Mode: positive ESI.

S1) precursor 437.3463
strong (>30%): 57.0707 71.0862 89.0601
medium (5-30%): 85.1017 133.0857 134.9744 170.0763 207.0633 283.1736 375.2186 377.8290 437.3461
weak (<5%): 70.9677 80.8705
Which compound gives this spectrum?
Peaks explained: 89.0601 C4H9O2+, 57.0707 C4H9+. [M+H]+ of C23H48O7; a weak lead is CCCCCCCCCCCOCCOCCOCCOCCOCCOCCO or something close to it. Retention 35.6 min.
Structure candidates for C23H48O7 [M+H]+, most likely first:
- CCCCCCCCCCCOCCOCCOCCOCCOCCOCCO 57%
- something else 43%

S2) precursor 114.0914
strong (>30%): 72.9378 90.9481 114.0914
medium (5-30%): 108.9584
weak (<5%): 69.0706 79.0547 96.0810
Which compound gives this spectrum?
Peaks explained: 96.0810 C6H10N+, 79.0547 C6H7+, 69.0706 C5H9+. Ion formula probably C6H12NO+. Much of the strong signal is not assigned to this ion. Retention 37.5 min.

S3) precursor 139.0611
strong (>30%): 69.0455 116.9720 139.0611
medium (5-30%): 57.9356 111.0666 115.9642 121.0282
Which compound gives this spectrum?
Low-mass fragments fit 111.0666 C4H7N4+. No formula scored well. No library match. Retention 36.2 min.

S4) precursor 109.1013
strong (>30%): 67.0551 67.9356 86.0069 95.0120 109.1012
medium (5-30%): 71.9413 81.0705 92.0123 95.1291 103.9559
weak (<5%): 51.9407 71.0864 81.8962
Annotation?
Neutral losses: C2H4 to 81.0705, C3H6 to 67.0551. The ion is C8H13+. Possibly formed in the source. Much of the strong signal is not assigned to this ion. Retention 36.6 min.

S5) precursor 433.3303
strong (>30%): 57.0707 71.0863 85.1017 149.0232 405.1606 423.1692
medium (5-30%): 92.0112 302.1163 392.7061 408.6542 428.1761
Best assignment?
Main product ions: 149.0232 C8H5O3+, 85.1017 C6H13+, 71.0863 C5H11+, 57.0707 C4H9+. The ion is C27H45O4+. Retention 34.4 min.

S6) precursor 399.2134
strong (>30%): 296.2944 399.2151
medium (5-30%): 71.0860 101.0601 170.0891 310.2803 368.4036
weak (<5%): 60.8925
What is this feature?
Low-mass fragments fit 101.0601 C5H9O2+, 71.0860 C5H11+. No formula scored well. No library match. Retention 39.6 min.

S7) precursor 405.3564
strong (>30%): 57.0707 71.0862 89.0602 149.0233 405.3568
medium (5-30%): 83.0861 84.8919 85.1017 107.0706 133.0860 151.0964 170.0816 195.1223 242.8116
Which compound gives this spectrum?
Peaks explained: 195.1223 C8H19O5+, 151.0964 C6H15O4+, 107.0706 C4H11O3+, 85.1017 C6H13+, 71.0862 C5H11+, 57.0707 C4H9+. [M+H]+ of C23H48O5; a weak lead is 2-[2-[2-(2-pentadecoxyethoxy)ethoxy]ethoxy]ethanol, CCCCCCCCCCCCCCCOCCOCCOCCOCCO or something close to it. Retention 37.9 min.
Structure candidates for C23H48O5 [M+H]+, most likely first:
- 2-[2-[2-(2-pentadecoxyethoxy)ethoxy]ethoxy]ethanol, CCCCCCCCCCCCCCCOCCOCCOCCOCCO 62%
- something else 38%

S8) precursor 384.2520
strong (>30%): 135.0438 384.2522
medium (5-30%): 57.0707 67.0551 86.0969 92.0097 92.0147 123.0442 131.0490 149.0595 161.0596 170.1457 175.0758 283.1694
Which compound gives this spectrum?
Fragment formulas: 283.1694 C19H23O2+, 161.0596 C10H9O2+, 135.0438 C8H7O2+, 131.0490 C9H7O+, 86.0969 C5H12N+, 57.0707 C4H9+. [M+H]+ of C24H33NO3; a weak lead is guineensine, CC(C)CNC(=O)C=CC=CCCCCCCC=Cc1ccc2c(c1)OCO2 or something close to it. Retention 38.1 min.
Structure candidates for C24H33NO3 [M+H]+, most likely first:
- guineensine, CC(C)CNC(=O)C=CC=CCCCCCCC=Cc1ccc2c(c1)OCO2 66%
- something else 34%

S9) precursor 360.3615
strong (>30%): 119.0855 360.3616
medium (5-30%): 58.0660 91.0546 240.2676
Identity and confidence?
Fragment formulas: 119.0855 C9H11+, 58.0660 C3H8N+. [M]+ of C25H46N; a weak lead is (4-ethylphenyl)methyl-dimethyl-tetradecylazanium, CCCCCCCCCCCCCC[N+](C)(C)Cc1ccc(CC)cc1 or something close to it. Retention 40.6 min.
Structure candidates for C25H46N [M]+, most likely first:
- (4-ethylphenyl)methyl-dimethyl-tetradecylazanium, CCCCCCCCCCCCCC[N+](C)(C)Cc1ccc(CC)cc1 61%
- something else 39%

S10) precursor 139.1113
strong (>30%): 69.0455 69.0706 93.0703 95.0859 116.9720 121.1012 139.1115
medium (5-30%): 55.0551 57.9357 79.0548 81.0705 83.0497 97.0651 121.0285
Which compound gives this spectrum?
Neutral losses: H2O to 121.1012, C3H6 to 97.0651, C2H6O to 93.0703, C4H8 to 83.0497. Fragment formulas: 121.1012 C9H13+, 95.0859 C7H11+, 69.0706 C5H9+. The ion is C9H15O+. Retention 36.3 min.

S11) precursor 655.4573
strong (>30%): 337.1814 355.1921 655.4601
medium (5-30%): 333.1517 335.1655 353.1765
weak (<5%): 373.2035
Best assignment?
Tentative formulas, best first: C41H59N4O3+, score 0.21. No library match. Retention 36.2 min.

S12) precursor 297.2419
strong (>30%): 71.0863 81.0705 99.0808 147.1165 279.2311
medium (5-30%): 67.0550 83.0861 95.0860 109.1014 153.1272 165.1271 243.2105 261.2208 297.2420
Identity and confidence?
Neutral losses: 2 H2O to 261.2208, 3 H2O to 243.2105. Peaks explained: 147.1165 C11H15+, 99.0808 C6H11O+, 81.0705 C6H9+, 71.0863 C5H11+. The ion is C18H33O3+. Retention 35.0 min.

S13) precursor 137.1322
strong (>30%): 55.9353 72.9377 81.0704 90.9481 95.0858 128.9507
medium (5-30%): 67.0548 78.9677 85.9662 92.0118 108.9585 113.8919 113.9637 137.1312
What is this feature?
Neutral losses: C3H6 to 95.0858, C4H8 to 81.0704. Fragments: 95.0858 C7H11+, 81.0704 C6H9+. Ion formula probably C10H17+. Retention 36.8 min.

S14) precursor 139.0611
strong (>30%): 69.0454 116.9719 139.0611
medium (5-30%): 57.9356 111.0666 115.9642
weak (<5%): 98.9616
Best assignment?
Neutral losses: CO to 111.0666. Low-mass fragments fit 111.0666 C4H7N4+. No formula scored well. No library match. Retention 35.1 min.

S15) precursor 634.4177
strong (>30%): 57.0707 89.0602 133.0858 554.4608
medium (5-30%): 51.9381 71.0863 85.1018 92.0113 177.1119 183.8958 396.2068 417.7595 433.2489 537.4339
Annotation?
Low-mass fragments fit 133.0858 C6H13O3+, 89.0602 C4H9O2+, 85.1018 C6H13+. No formula scored well. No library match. Retention 37.8 min.

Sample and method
Acquired on: Q Exactive
Study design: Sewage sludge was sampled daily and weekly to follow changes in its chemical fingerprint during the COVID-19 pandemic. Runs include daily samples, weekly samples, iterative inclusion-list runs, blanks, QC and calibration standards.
Method: iterative inclusion list acquisition
Material: sewage sludge
Study: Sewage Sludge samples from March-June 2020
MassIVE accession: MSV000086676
